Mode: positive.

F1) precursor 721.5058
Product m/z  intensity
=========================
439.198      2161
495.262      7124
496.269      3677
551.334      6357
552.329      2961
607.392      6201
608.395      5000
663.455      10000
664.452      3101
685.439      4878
Best ion formula, uncertain: C44H70N2O4P+. This ion alone may not settle the call. Confidence 0.78. RT 9.7 min.
Fragment ions: 664.452 = C41H63NO4P+ (loss of C3H7N); 663.455 = C42H64O4P+ (loss of C2H6N2); 607.392 = C38H56O4P+; 551.334 = C33H48N2O3P+; 495.262 = C30H40O4P+

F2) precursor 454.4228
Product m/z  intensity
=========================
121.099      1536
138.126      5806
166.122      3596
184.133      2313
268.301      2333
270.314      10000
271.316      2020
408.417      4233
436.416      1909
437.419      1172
[M+H]+ of C28H55NO3; a weak lead is 10-(octadecylamino)-10-oxodecanoic acid, CCCCCCCCCCCCCCCCCCNC(=O)CCCCCCCCC(=O)O or something close to it. Class: Fatty Acyls. Confidence 0.64. RT 9.6 min.
Chance of each structure for C28H55NO3 [M+H]+: 10-(octadecylamino)-10-oxodecanoic acid, CCCCCCCCCCCCCCCCCCNC(=O)CCCCCCCCC(=O)O 0.64; something else 0.36
Fragment ions: 436.416 = C28H54NO2+ (loss of H2O); 408.417 = C27H54NO+ (loss of CH2O2); 270.314 = C18H40N+; 268.301 = C18H38N+; 184.133 = C10H18NO2+; 166.122 = C10H16NO+; 138.126 = C9H16N+

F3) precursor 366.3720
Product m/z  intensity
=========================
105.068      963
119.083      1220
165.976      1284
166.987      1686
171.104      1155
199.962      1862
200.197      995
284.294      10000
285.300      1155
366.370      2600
Best ion formula, uncertain: C24H48NO+. Confidence 0.58. RT 10.1 min.
Fragment ions: 366.370 = C24H48NO+ (precursor); 284.294 = C18H38NO+ (loss of C6H10)

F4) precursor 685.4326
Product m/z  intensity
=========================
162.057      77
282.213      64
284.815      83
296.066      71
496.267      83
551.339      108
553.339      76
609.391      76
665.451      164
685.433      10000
Best ion formula, uncertain: C42H63NaO4P+. This ion alone may not settle the call. RT 9.6 min.

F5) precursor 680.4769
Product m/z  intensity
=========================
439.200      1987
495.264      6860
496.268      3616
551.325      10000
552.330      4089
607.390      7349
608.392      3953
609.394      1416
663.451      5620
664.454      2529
[M+NH4]+ of C42H63O4P, probably Tris(2,4-di-tert-butylphenyl)phosphate, CC(C)(C)c1ccc(OP(=O)(Oc2ccc(C(C)(C)C)cc2C(C)(C)C)Oc2ccc(C(C)(C)C)cc2C(C)(C)C)c(C(C)(C)C)c1. Class: Organic phosphoric acids and derivatives. Confidence 0.74. RT 9.6 min.
Chance of each structure for C42H63O4P [M+NH4]+: Tris(2,4-di-tert-butylphenyl)phosphate, CC(C)(C)c1ccc(OP(=O)(Oc2ccc(C(C)(C)C)cc2C(C)(C)C)Oc2ccc(C(C)(C)C)cc2C(C)(C)C)c(C(C)(C)C)c1 0.74; something else 0.26
Fragment ions: 663.451 = C42H64O4P+ (loss of NH3); 607.390 = C38H56O4P+ (loss of C4H11N); 551.325 = C34H48O4P+; 495.264 = C30H40O4P+; 439.200 = C26H32O4P+

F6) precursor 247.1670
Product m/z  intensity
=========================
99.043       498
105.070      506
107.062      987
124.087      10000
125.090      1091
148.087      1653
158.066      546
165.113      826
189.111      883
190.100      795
Composition C12H19N6+; not identified further. A better scan would help confirm this. Confidence 0.95. RT 9.7 min.
Fragment ions: 165.113 = C8H13N4+ (loss of C4H6N2); 148.087 = C8H10N3+ (loss of C4H9N3); 124.087 = C6H10N3+; 105.070 = C8H9+

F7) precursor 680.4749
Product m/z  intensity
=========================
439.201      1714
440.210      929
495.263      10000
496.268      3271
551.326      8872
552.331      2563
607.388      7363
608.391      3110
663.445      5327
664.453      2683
[M+NH4]+ of C42H63O4P, probably Tris(2,4-di-tert-butylphenyl)phosphate, CC(C)(C)c1ccc(OP(=O)(Oc2ccc(C(C)(C)C)cc2C(C)(C)C)Oc2ccc(C(C)(C)C)cc2C(C)(C)C)c(C(C)(C)C)c1. Class: Organic phosphoric acids and derivatives. Confidence 0.79. RT 9.6 min.
Chance of each structure for C42H63O4P [M+NH4]+: Tris(2,4-di-tert-butylphenyl)phosphate, CC(C)(C)c1ccc(OP(=O)(Oc2ccc(C(C)(C)C)cc2C(C)(C)C)Oc2ccc(C(C)(C)C)cc2C(C)(C)C)c(C(C)(C)C)c1 0.79; something else 0.21
Fragment ions: 607.388 = C38H56O4P+ (loss of C4H11N); 551.326 = C34H48O4P+; 495.263 = C30H40O4P+; 439.201 = C26H32O4P+

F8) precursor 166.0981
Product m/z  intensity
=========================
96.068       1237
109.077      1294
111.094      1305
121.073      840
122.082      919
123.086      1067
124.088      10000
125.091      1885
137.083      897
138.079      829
Best ion formula, uncertain: C8H12N3O+. RT 9.9 min.

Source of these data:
The study covers: Homo sapiens, Rattus norvegicus
Mass spectrometer: maXis
Preparation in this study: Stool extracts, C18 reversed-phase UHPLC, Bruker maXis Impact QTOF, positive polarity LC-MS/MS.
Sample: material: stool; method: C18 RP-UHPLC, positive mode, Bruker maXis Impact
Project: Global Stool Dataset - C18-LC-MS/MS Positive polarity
